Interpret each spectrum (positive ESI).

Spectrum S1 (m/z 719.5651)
184.074 / 100
86.097 / 16 = C5H12N+
719.568 / 13 = C39H80N2O7P+ precursor
125.000 / 10
60.082 / 4
91.929 / 4
185.077 / 3
262.253 / 2
104.108 / 2
Best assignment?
C39H80N2O7P+; most likely C39H79N2O7P as [M+H]+. No structure assigned. Confidence 0.87. Eluted at 739 s.

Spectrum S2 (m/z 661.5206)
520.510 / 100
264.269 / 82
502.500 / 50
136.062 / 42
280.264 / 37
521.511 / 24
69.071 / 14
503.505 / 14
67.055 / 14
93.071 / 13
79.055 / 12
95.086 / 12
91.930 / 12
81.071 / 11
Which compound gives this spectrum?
Fragments with one fitting formula: 95.086 C7H11+, 93.071 C7H9+, 81.071 C6H9+, 79.055 C6H7+, 69.071 C5H9+, 67.055 C5H7+. Eluted at 743 s.

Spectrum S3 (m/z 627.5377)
627.537 / 100 = C41H71O4+ precursor
341.306 / 61 = C21H41O3+
95.086 / 45 = C7H11+
91.055 / 44 = C7H7+
71.086 / 44 = C5H11+
81.071 / 41 = C6H9+
57.071 / 39 = C4H9+
67.055 / 35 = C5H7+
85.102 / 27 = C6H13+
79.055 / 26 = C6H7+
119.086 / 26 = C9H11+
105.071 / 24 = C8H9+
93.071 / 22 = C7H9+
109.102 / 20 = C8H13+
What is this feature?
Ion formula probably C41H71O4+. Confidence 0.51. Eluted at 730 s.

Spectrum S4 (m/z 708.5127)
102.128 / 100 = C6H16N+
184.074 / 37
91.932 / 11
185.077 / 11
186.078 / 9
86.097 / 8 = C5H12N+
60.082 / 7 = C3H10N+
643.405 / 3
59.061 / 2
125.000 / 2
Annotation?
Ion formula probably C39H76KNO5P+. This ion alone may not settle the call. Confidence 0.57. Eluted at 746 s.

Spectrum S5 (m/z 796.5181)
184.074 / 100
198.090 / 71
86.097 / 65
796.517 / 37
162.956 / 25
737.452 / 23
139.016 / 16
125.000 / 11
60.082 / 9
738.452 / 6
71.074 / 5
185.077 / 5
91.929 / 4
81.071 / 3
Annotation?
Mass differences fit C3H9N to 737.452. Fragments with one fitting formula: 86.097 C5H12N+, 60.082 C3H10N+. Eluted at 747 s.

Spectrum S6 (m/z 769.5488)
184.074 / 100
86.097 / 23 = C5H12N+
125.000 / 12
60.082 / 4 = C3H10N+
146.982 / 4
185.077 / 3
Best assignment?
A weak lead: PC 34:5, C42H74NO8P, [M+NH4]+. A better scan would help confirm this. Confidence 0.63. Eluted at 752 s.

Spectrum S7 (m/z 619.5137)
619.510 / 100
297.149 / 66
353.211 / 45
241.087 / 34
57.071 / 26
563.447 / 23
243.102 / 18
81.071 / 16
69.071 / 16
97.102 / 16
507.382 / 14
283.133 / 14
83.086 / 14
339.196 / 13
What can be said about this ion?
Fragments with one fitting formula: 97.102 C7H13+, 83.086 C6H11+, 81.071 C6H9+, 69.071 C5H9+, 57.071 C4H9+. Tentative formulas, best first: C42H67O3+ (score 0.10, explains 96%). Eluted at 755 s.

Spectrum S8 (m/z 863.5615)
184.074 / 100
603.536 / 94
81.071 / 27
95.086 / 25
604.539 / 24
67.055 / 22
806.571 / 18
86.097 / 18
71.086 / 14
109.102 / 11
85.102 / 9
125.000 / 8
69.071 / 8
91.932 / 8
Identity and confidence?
Fragments with one fitting formula: 95.086 C7H11+, 86.097 C5H12N+, 85.102 C6H13+, 81.071 C6H9+, 71.086 C5H11+, 69.071 C5H9+, 67.055 C5H7+. Eluted at 741 s.

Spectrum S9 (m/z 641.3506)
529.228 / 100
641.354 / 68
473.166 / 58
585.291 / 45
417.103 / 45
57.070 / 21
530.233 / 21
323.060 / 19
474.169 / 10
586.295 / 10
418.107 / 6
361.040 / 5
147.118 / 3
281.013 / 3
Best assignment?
Mass differences fit C4H8 to 585.291. Fragments with one fitting formula: 57.070 C4H9+. Eluted at 747 s.

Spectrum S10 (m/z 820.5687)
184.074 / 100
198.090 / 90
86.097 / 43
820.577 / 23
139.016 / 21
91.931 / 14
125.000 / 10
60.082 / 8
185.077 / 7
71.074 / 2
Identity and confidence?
Fragments with one fitting formula: 86.097 C5H12N+, 60.082 C3H10N+. Eluted at 729 s.

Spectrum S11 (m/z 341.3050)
341.306 / 100 = C21H41O3+ precursor
71.086 / 33 = C5H11+
57.071 / 29 = C4H9+
85.102 / 20 = C6H13+
301.142 / 18
95.086 / 17 = C7H11+
69.071 / 12 = C5H9+
81.071 / 10 = C6H9+
91.928 / 10
83.086 / 8 = C6H11+
109.102 / 8 = C8H13+
97.102 / 8 = C7H13+
91.934 / 7
67.055 / 5 = C5H7+
Annotation?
Probably MG 18:0, C21H42O4, as [M+H-H2O]+. Confidence 0.89. Eluted at 754 s.

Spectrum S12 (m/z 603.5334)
603.536 / 100 = C39H71O4+ precursor
81.071 / 43 = C6H9+
67.055 / 37 = C5H7+
95.086 / 36 = C7H11+
427.253 / 29
57.071 / 21 = C4H9+
71.086 / 18 = C5H11+
109.102 / 16 = C8H13+
83.086 / 12 = C6H11+
69.071 / 11 = C5H9+
97.102 / 10 = C7H13+
79.055 / 9 = C6H7+
85.102 / 9 = C6H13+
91.932 / 8
Annotation?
Ion formula probably C39H71O4+. Eluted at 742 s.

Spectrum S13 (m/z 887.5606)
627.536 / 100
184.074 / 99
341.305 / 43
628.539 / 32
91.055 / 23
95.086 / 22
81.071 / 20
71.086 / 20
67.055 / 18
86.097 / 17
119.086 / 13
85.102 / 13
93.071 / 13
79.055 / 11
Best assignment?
Fragments with one fitting formula: 95.086 C7H11+, 93.071 C7H9+, 91.055 C7H7+, 86.097 C5H12N+, 85.102 C6H13+, 81.071 C6H9+, 79.055 C6H7+, 71.086 C5H11+, 67.055 C5H7+. Often a marker: 91.055 (benzyl or tropylium); isomers are possible. Eluted at 734 s.

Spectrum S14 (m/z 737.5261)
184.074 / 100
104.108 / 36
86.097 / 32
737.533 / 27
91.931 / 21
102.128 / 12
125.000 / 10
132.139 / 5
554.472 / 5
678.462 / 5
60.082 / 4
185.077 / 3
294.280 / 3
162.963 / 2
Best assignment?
Fragments with one fitting formula: 132.139 C7H18NO+, 104.108 C5H14NO+, 102.128 C6H16N+, 86.097 C5H12N+. Often a marker: 104.108 (choline); isomers are possible. Eluted at 742 s.

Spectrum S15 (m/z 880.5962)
184.074 / 100
603.536 / 81 = C39H71O4+
604.540 / 27
86.097 / 27
81.071 / 22 = C6H9+
95.086 / 21 = C7H11+
67.055 / 19 = C5H7+
125.000 / 12 = C2H6O4P+
71.086 / 12 = C5H11+
109.102 / 10 = C8H13+
91.931 / 7
69.071 / 7 = C5H9+
85.102 / 7 = C6H13+
185.077 / 6
What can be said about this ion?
Ion formula probably C45H87NO13P+. A better scan would help confirm this. Confidence 0.77. Eluted at 743 s.

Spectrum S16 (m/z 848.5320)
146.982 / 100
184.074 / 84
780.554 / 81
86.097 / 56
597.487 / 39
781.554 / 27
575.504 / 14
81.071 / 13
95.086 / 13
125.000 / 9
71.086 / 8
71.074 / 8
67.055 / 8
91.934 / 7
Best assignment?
Fragments with one fitting formula: 95.086 C7H11+, 86.097 C5H12N+, 81.071 C6H9+, 71.086 C5H11+, 67.055 C5H7+. Eluted at 755 s.

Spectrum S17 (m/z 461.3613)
149.024 / 100 = C8H5O3+
71.086 / 79 = C5H11+
85.102 / 75 = C6H13+
57.071 / 57 = C4H9+
59.061 / 42
91.934 / 20
91.927 / 19
99.117 / 6 = C7H15+
150.027 / 5
412.765 / 4
429.091 / 4
142.149 / 3
94.966 / 3
79.087 / 3
Identity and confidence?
[M+H]+ of C29H48O4; a weak lead is CC(C)CCCCCCCCOC(=O)c1ccccc1C(=O)OCCCCCCCC(C)C or something close to it. Class: Benzene and substituted derivatives. Confidence 0.51. Eluted at 738 s.
Candidates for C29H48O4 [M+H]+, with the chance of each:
- 0.10 CC(C)CCCCCCCCOC(=O)c1ccccc1C(=O)OCCCCCCCC(C)C
- 0.08 1-O-decyl 2-O-undecyl benzene-1,2-dicarboxylate, CCCCCCCCCCCOC(=O)c1ccccc1C(=O)OCCCCCCCCCC
- 0.05 CC(C)CCCCCCCCCCOC(=O)c1ccccc1C(=O)OCCCCCC(C)C
- 0.04 1-O-decyl 2-O-(9-methyldecyl) benzene-1,2-dicarboxylate, CCCCCCCCCCOC(=O)c1ccccc1C(=O)OCCCCCCCCC(C)C
- 0.03 2-O-(8-methylnonyl) 1-O-undecyl benzene-1,2-dicarboxylate, CCCCCCCCCCCOC(=O)c1ccccc1C(=O)OCCCCCCCC(C)C
- 0.70 something else

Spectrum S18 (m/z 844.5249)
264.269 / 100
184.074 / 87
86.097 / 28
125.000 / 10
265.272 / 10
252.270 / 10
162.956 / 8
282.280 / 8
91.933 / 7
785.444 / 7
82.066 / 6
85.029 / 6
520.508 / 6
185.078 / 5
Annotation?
Fragments with one fitting formula: 86.097 C5H12N+, 85.029 C4H5O2+, 82.066 C5H8N+. Eluted at 733 s.

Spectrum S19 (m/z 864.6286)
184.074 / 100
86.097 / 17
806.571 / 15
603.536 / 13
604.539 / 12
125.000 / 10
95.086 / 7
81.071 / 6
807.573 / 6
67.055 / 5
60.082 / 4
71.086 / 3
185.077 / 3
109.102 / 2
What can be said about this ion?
Fragments with one fitting formula: 95.086 C7H11+, 86.097 C5H12N+, 81.071 C6H9+, 67.055 C5H7+. Eluted at 740 s.

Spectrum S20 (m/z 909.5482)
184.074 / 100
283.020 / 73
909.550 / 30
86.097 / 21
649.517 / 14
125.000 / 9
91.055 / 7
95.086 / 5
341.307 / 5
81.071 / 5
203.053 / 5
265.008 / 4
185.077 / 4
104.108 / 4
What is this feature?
Fragments with one fitting formula: 95.086 C7H11+, 91.055 C7H7+, 86.097 C5H12N+. Eluted at 731 s.

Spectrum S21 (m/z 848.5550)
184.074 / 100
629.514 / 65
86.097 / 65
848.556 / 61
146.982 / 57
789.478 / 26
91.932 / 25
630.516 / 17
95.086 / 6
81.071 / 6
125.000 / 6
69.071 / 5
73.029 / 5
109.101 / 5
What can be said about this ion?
Fragments with one fitting formula: 95.086 C7H11+, 86.097 C5H12N+, 81.071 C6H9+. Eluted at 735 s.

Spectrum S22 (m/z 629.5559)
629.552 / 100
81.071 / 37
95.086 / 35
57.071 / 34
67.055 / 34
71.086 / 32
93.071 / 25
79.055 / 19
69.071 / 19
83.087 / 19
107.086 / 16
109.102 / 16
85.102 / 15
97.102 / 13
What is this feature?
Ion formula probably C37H74NO6+. Eluted at 750 s.

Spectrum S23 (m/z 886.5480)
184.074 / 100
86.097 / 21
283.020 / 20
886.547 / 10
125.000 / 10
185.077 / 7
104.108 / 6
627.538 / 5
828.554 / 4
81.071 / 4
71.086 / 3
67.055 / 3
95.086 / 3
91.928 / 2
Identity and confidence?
Fragments with one fitting formula: 104.108 C5H14NO+, 86.097 C5H12N+. Eluted at 740 s.

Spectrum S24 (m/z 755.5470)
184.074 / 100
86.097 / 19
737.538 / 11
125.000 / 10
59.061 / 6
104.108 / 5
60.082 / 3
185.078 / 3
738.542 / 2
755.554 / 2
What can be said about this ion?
Mass differences fit H2O to 737.538. Fragments with one fitting formula: 86.097 C5H12N+, 59.061 C2H7N2+. Eluted at 747 s.

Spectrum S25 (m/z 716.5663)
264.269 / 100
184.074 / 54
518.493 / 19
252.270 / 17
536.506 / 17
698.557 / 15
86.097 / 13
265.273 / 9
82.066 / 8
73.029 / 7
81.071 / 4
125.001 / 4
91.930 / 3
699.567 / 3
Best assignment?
Mass differences fit H2O to 698.557, C6H12O6 to 536.506. Fragments with one fitting formula: 86.097 C5H12N+, 82.066 C5H8N+, 73.029 C3H5O2+. Tentative formulas, best first: C40H79NO7P+ (score 0.31, explains 90%); C47H74NO4+ (score 0.10, explains 87%). Eluted at 739 s.

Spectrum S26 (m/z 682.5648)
264.269 / 100 = C18H34N+
682.565 / 23 = C40H76NO7+ precursor
265.272 / 13
282.281 / 10 = C18H36NO+
502.502 / 7 = C34H64NO+
252.269 / 7 = C17H34N+
115.087 / 6
70.066 / 6 = C4H8N+
95.086 / 3
82.066 / 2
119.086 / 2
91.932 / 2
Which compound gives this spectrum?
Probably HexCer 34:1;O2, C40H77NO8, as [M+H-H2O]+. Confidence 0.78. Eluted at 749 s.

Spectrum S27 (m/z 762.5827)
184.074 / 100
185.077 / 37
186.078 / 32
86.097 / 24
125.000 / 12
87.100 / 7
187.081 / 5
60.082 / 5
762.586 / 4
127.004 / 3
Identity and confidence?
Fragments with one fitting formula: 86.097 C5H12N+, 60.082 C3H10N+. Eluted at 753 s.

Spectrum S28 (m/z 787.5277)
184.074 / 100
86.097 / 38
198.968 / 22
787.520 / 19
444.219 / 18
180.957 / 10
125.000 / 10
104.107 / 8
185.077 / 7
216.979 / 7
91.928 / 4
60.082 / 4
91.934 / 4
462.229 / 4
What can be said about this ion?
Fragments with one fitting formula: 104.107 C5H14NO+, 86.097 C5H12N+. Eluted at 736 s.

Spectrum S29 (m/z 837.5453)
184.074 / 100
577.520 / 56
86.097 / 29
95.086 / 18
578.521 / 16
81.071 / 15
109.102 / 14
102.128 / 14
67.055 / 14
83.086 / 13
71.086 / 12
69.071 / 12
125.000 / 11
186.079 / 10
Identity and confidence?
Fragments with one fitting formula: 109.102 C8H13+, 102.128 C6H16N+, 95.086 C7H11+, 86.097 C5H12N+, 83.086 C6H11+, 81.071 C6H9+, 71.086 C5H11+, 69.071 C5H9+, 67.055 C5H7+. Eluted at 731 s.

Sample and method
Species: Homo sapiens
Mass spectrometer: Q-Exactive
Preparation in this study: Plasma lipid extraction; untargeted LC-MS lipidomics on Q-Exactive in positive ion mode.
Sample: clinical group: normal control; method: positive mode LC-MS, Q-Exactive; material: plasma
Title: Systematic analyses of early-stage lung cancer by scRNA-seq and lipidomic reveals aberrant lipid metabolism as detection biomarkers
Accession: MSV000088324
